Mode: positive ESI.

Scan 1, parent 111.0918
70.0406(3)
70.0657(20) = C4H8N+ (loss of C2H3N)
83.0608(3) = C4H7N2+ (loss of C2H4)
96.0685(4)
111.0918(100) = C6H11N2+ (precursor)
Result: Best ion formula, uncertain: C6H11N2+. RT 243 s.

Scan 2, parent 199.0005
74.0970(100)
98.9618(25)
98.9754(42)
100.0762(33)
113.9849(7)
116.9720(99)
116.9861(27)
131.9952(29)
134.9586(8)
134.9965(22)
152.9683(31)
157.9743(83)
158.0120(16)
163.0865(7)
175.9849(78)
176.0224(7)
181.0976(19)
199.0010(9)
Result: Likely inorganic or metal-containing ion. RT 91 s.

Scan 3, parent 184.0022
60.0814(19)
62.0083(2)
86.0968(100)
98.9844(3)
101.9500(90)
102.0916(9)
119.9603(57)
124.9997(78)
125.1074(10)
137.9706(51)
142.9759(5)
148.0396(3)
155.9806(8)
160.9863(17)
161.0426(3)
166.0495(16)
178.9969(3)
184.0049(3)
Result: Formula: undetermined. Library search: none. RT 84 s.

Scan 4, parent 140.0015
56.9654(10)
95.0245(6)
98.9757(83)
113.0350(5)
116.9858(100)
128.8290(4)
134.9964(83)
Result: Likely inorganic or metal-containing ion. RT 233 s.

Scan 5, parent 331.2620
67.0548(14) = C5H7+
81.0705(19) = C6H9+
91.0548(8) = C7H7+
93.0702(8) = C7H9+
95.0857(11) = C7H11+
105.0702(6) = C8H9+
109.1015(14) = C8H13+
119.0855(10) = C9H11+
121.1014(8) = C9H13+
123.1170(7) = C9H15+
131.0855(8) = C10H11+
133.1011(13) = C10H13+ (loss of C12H22O2)
135.1166(6) = C10H15+ (loss of C12H20O2)
161.1322(11) = C12H17+ (loss of C10H18O2)
175.1476(6) = C13H19+ (loss of C9H16O2)
203.1791(9) = C15H23+ (loss of C7H12O2)
208.0877(7)
331.2633(100) = C22H35O2+ (precursor)
Result: A weak lead: FA 22:4;O, C22H36O3, [M+H-H2O]+. RT 277 s.

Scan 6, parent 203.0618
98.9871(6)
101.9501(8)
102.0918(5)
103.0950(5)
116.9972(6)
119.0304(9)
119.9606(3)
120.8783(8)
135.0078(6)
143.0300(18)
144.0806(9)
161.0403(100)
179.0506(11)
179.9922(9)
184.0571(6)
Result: By mass alone: 144.0806 C10H10N+. Formula: undetermined. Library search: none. RT 108 s.

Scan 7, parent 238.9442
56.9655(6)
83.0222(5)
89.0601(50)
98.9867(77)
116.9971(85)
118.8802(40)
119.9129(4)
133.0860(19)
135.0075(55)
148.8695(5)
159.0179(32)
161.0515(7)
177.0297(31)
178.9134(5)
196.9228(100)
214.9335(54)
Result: Formula: undetermined. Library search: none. RT 118 s.

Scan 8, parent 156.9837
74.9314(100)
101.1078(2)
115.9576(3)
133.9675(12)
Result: Likely inorganic or metal-containing ion. RT 243 s.

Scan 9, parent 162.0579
55.0184(10) = C3H3O+ (loss of C3H9NOS)
56.0501(33) = C3H6N+ (loss of C3H6O2S)
58.0658(83) = C3H8N+ (loss of C3H4O2S)
58.9956(39) = C2H3S+ (loss of C4H9NO2)
60.0814(7) = C3H10N+ (loss of C3H2O2S)
70.0658(10) = C4H8N+ (loss of C2H4O2S)
73.0112(71) = C3H5S+ (loss of C3H7NO2)
75.0268(29) = C3H7S+ (loss of C3H5NO2)
76.0218(11) = C2H6NS+ (loss of C4H6O2)
84.0445(8) = C4H6NO+ (loss of C2H6OS)
86.9902(29) = C3H3OS+ (loss of C3H9NO)
90.0375(47) = C3H8NS+ (loss of C3H4O2)
99.0265(27) = C5H7S+ (loss of CH5NO2)
102.0548(11) = C4H8NO2+ (loss of C2H4S)
105.0006(9) = C3H5O2S+ (loss of C3H7N)
116.0530(100) = C5H10NS+ (loss of CH2O2)
145.0316(86) = C6H9O2S+ (loss of NH3)
162.0572(41) = C6H12NO2S+ (precursor)
Result: Ion C6H12NO2S+, likely [M+H]+ of C6H11NO2S; structure open. Class: Carboxylic acids and derivatives. RT 276 s.
Chance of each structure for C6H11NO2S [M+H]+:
  6-methylthiomorpholine-3-carboxylic acid, CC1CNC(C(=O)O)CS1 (0.15)
  5-methylthiomorpholine-3-carboxylic acid, CC1CSCC(C(=O)O)N1 (0.15)
  2-ethyl-1,3-thiazolidine-4-carboxylic acid, CCC1NC(C(=O)O)CS1 (0.05)
  S-allyl-L-cysteine, C=CCSCC(N)C(=O)O (0.05)
  CC1(C)NC(C(=O)O)CS1 (0.04)
  other (0.56)

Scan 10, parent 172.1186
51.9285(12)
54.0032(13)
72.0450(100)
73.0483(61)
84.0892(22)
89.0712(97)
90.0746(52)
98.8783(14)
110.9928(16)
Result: By mass alone: 89.0712 C3H9N2O+. Formula: undetermined. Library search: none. RT 178 s.

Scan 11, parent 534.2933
86.0968(18) = C5H12N+
104.1071(100) = C5H14NO+
475.2204(24) = C21H41KO7P+ (loss of C3H9N)
534.2944(42) = C24H50KNO7P+ (precursor)
Result: Likely the lipid LPC 16:0 (C24H50NO7P, [M+K]+). RT 80 s.

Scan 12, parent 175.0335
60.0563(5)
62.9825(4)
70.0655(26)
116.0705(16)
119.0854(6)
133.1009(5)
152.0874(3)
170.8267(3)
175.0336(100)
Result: Formula: undetermined. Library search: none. RT 84 s.

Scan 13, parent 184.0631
60.0814(5) = C3H10N+ protonated trimethylamine
86.0969(15) = C5H12N+ (loss of H2O4S)
101.9501(3)
104.1072(100) = C5H14NO+ choline
124.9998(7)
137.9706(4)
161.0404(10)
184.0614(49)
Result: [M+H]+ of C5H13NO4S, probably choline sulfate, C[N+](C)(C)CCOS(=O)(=O)[O-]. RT 165 s.
Chance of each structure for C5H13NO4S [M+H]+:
  choline sulfate, C[N+](C)(C)CCOS(=O)(=O)[O-] (0.73)
  other (0.27)

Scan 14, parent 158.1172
58.0658(15) = C3H8N+ (loss of C5H8O2)
61.0403(3)
69.0704(3) = C5H9+ (loss of C3H7NO2)
70.0657(3) = C4H8N+ (loss of C4H8O2)
74.9313(3)
95.0859(7) = C7H11+ (loss of CH5NO2)
98.0350(6)
98.9754(4)
102.0549(5) = C4H8NO2+ (loss of C4H8)
102.0916(3) = C5H12NO+ (loss of C3H4O)
112.1122(45) = C7H14N+ (loss of CH2O2)
115.0613(2)
116.9719(8)
116.9861(3)
123.1172(4)
134.9963(2)
152.9691(4)
158.1174(100) = C8H16NO2+ (precursor)
Result: Ion C8H16NO2+, likely [M+H]+ of C8H15NO2; structure open. Class: Carboxylic acids and derivatives. RT 276 s.

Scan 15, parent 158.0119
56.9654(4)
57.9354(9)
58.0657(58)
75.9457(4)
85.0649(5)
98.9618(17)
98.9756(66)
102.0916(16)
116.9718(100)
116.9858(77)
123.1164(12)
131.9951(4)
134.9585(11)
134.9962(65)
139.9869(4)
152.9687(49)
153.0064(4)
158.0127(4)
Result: Likely inorganic or metal-containing ion. RT 84 s.

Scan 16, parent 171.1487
55.0549(5) = C4H7+ (loss of C5H12N2O)
72.0449(69) = C3H6NO+ (loss of C6H13N)
83.0860(17) = C6H11+ (loss of C3H8N2O)
84.0448(7) = C4H6NO+ (loss of C5H13N)
89.0713(85) = C3H9N2O+ (loss of C6H10)
130.0496(5)
171.1489(100) = C9H19N2O+ (precursor)
Result: Ion C9H19N2O+, likely [M+H]+ of C9H18N2O; structure open. RT 286 s.
Chance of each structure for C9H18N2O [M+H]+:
  3-Cyclohexyl-1,1-dimethylurea, CN(C)C(=O)NC1CCCCC1 (0.28)
  other (0.72)

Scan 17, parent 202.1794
62.0607(14) = C2H8NO+ (loss of C9H16O)
84.0813(1)
85.0651(4) = C5H9O+ (loss of C6H15NO)
102.0916(58) = C5H12NO+ (loss of C6H12O)
123.1167(2)
202.1798(100) = C11H24NO2+ (precursor)
Result: [M+H]+ of C11H23NO2; a weak lead is 4-Hydroxy-1-(2-hydroxyethyl)-2,2,6,6-tetramethylpiperidine, CC1(C)CC(O)CC(C)(C)N1CCO or something close to it. Class: Piperidines. RT 87 s.
Chance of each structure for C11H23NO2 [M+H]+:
  4-Hydroxy-1-(2-hydroxyethyl)-2,2,6,6-tetramethylpiperidine, CC1(C)CC(O)CC(C)(C)N1CCO (0.39)
  1-(2-hydroxyethyl)-2,2,5,6-tetramethylpiperidin-4-ol, CC1C(O)CC(C)(C)N(CCO)C1C (0.04)
  1-(2-hydroxyethyl)-2,2,5,5-tetramethylpiperidin-4-ol, CC1(C)CN(CCO)C(C)(C)CC1O (0.04)
  other (0.53)

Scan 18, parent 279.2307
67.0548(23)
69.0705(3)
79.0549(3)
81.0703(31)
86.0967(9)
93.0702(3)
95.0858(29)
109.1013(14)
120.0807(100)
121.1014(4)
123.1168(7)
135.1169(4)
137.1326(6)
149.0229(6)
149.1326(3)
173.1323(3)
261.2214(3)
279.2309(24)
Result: By mass alone: 137.1326 C10H17+, 123.1168 C9H15+, 109.1013 C8H13+, 95.0858 C7H11+, 86.0967 C5H12N+, 81.0703 C6H9+, 67.0548 C5H7+. Formula: undetermined. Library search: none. RT 80 s.

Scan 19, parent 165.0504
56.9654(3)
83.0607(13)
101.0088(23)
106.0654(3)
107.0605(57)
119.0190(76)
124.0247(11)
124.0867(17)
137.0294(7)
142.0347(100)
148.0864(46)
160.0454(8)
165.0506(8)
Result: Probably not a sample metabolite as such: magnesium adduct ion, MgC6H9N2O2+. RT 125 s.

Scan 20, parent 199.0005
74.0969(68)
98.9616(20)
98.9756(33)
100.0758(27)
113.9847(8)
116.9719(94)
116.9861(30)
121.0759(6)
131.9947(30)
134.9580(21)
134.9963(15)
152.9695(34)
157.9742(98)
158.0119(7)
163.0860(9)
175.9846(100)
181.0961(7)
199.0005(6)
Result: Likely inorganic or metal-containing ion. RT 161 s.

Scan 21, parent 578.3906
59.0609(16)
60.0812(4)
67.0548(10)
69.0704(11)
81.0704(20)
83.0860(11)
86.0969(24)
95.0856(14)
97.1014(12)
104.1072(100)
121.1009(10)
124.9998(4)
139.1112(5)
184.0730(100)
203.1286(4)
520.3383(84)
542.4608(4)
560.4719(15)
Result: By mass alone: 121.1009 C9H13+, 104.1072 C5H14NO+, 97.1014 C7H13+, 95.0856 C7H11+, 86.0969 C5H12N+, 83.0860 C6H11+, 81.0704 C6H9+, 69.0704 C5H9+, 67.0548 C5H7+, 59.0609 C2H7N2+. Formula: undetermined. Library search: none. RT 77 s.

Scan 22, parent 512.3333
60.0815(7) = C3H10N+
86.0969(24) = C5H12N+
104.1073(73) = C5H14NO+
124.9999(10) = C2H6O4P+
184.0730(100) = C5H15NO4P+
494.3237(6) = C24H49NO7P+ (loss of H2O)
512.3347(52) = C24H51NO8P+ (precursor)
Result: A weak lead: LPC 16:0;O, C24H50NO8P, [M+H]+. RT 142 s.

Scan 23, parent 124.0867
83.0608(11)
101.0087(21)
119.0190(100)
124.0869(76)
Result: Best ion formula, uncertain: C6H10N3+. May be an in-source fragment. Some main peaks are unassigned, so the spectrum may be mixed. RT 104 s.

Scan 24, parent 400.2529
59.0499(24) = C3H7O+
89.0600(27) = C4H9O2+
103.0392(100) = C4H7O3+
103.0755(7) = C5H11O2+
117.0544(39) = C5H9O3+
120.0804(8)
129.1105(6)
133.0857(8) = C6H13O3+
141.0162(6)
161.0814(6) = C7H13O4+
234.2755(6)
383.2257(35)
Result: [M+NH4]+ of C17H34O9; a weak lead is CCOC(=O)COCCOCCOCCOCCOCCOCCOC or something close to it. Class: Carboxylic acids and derivatives. RT 221 s.
Chance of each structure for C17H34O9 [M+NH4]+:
  CCOCCOCCOCCOCCOCCOCCOCC(=O)OC (0.14)
  CCOC(=O)COCCOCCOCCOCCOCCOCCOC (0.12)
  other (0.74)

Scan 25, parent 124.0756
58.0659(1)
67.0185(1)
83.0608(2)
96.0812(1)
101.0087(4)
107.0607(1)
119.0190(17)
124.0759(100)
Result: Ion formula C7H10NO+; adduct and structure open. RT 141 s.

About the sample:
Source: Homo sapiens
Acquired on: Q-Exactive HF
Study design: Metabolomic and lipidomic profiling of samples from people taking part in intensive mindfulness training retreats. Samples were collected before and after the training to look for molecular changes linked to mindfulness.
Treatment: before mindfulness training (control)
Time: before training
Study: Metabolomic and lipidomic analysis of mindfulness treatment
